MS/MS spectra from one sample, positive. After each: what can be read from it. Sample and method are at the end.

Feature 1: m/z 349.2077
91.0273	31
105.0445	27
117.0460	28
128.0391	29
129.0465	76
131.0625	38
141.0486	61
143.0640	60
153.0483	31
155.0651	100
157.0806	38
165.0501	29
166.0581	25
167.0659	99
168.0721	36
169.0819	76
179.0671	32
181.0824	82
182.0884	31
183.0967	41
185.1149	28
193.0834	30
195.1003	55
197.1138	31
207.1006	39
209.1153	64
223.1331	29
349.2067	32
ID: Small ions: 105.0445 C6H5N2+. Observed at 4.3 min.

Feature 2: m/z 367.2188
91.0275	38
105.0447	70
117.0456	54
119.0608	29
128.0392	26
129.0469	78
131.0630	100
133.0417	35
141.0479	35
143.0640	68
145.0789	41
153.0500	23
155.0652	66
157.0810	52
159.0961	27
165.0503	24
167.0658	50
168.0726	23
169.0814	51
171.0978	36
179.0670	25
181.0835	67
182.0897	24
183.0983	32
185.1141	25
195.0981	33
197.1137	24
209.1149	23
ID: Small ions: 119.0608 C7H7N2+, 105.0447 C6H5N2+. Observed at 4.2 min.

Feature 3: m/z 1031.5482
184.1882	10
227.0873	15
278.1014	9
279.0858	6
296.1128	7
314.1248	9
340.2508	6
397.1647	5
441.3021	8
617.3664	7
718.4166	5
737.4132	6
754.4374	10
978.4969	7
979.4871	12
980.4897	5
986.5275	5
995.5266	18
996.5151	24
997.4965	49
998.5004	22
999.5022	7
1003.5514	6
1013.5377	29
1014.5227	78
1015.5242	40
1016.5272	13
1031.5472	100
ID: Neutral losses: H2O to 1013.5377, 2 H2O to 995.5266. Observed at 4.1 min.

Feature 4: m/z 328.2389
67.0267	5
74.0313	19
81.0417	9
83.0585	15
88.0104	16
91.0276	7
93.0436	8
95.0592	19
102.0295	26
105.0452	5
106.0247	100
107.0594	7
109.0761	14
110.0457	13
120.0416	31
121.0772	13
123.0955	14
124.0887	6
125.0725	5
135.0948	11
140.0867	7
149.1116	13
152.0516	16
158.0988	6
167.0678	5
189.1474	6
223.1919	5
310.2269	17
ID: Neutral losses: H2O to 310.2269. Small ions: 109.0761 C6H9N2+, 105.0452 C6H5N2+. Observed at 4.0 min.

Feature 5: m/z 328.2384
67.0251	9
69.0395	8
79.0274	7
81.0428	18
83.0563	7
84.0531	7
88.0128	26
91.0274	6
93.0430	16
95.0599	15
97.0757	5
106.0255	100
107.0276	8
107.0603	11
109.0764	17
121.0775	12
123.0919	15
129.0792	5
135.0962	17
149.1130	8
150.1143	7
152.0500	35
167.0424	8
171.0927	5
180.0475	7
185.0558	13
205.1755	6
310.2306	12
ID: Small ions: 123.0919 C7H11N2+, 109.0764 C6H9N2+, 107.0603 C6H7N2+, 95.0599 C5H7N2+. Observed at 4.1 min.

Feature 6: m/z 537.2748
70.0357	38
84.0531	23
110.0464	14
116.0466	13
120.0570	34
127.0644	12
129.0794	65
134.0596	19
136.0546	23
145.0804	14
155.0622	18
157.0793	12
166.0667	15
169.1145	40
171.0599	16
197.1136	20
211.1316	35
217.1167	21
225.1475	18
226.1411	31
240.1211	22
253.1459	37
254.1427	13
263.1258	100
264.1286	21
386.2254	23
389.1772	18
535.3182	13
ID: Small ions: 134.0596 C8H8NO+. Observed at 4.0 min.

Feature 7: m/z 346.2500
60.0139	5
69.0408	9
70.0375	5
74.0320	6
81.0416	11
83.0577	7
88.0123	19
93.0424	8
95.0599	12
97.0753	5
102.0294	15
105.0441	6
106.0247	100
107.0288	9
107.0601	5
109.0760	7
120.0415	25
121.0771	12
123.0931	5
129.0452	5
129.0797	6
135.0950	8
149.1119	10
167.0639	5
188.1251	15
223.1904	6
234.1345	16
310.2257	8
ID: Small ions: 109.0760 C6H9N2+, 95.0599 C5H7N2+. Observed at 4.0 min.

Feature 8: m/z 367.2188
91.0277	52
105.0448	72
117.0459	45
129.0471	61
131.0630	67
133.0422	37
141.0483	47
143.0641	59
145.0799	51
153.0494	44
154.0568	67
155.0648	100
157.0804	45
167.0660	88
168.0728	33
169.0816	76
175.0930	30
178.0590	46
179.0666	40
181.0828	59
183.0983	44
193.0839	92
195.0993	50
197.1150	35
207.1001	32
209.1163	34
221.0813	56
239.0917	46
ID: Small ions: 105.0448 C6H5N2+. Observed at 4.3 min.

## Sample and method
Source given for the study: Skin microbe isolates
MS platform: impact HD
Run details: setting: human skin isolate; medium: TSB; material: culture extract of skin isolate; extract: SPE HLB, 100% MeOH elution
Title: Human Skin Microbiome Isolates
Tags: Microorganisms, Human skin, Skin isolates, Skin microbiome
